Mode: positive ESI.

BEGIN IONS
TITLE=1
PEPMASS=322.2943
57.0706 177 C4H9+
71.0861 456 C5H11+
79.9642 147
89.0600 772
102.0308 153
103.0866 159
133.0855 181
151.0961 209 C6H15O4+
299.0607 999
END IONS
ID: Ion formula C17H40NO4+; adduct and structure open. Class: Organooxygen compounds. Observed at 897 s. Energy setting: 30.

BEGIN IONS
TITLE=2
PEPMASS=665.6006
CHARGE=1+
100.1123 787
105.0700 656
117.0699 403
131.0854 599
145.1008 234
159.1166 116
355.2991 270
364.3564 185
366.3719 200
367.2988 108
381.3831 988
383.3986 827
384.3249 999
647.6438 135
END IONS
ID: By mass alone: 159.1166 C12H15+, 131.0854 C10H11+, 117.0699 C9H9+, 105.0700 C8H9+, 100.1123 C6H14N+. The spectrum may be mixed. Observed at 897 s. Energy setting: 30.

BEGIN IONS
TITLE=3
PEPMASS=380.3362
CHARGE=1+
60.0813 322
89.0601 999
119.1208 224
133.0856 577
195.1226 465 C8H19O5+
END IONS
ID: Best ion formula, uncertain: C20H46NO5+. Observed at 898 s. Energy setting: 30.

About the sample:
Instrument: Thermo Q Exactive HF-X Orbitrap
Preparation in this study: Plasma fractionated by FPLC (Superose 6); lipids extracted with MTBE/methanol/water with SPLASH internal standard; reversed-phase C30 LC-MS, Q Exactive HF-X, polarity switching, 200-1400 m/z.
Method: reversed phase C30, polarity switching
Run type: pooled QC
Sample metadata: sec fraction: QC Pool; chromatography: Reversed phase; Thermo Accucore C30 (150 x 2.1 mm, 2.6 µm); material: Blood (plasma)
Dataset: Lipidomics characterization from plasma VLDL fractions isolated from human PNPLA3 wild type and human PNPLA3(I148M) knock in mice.
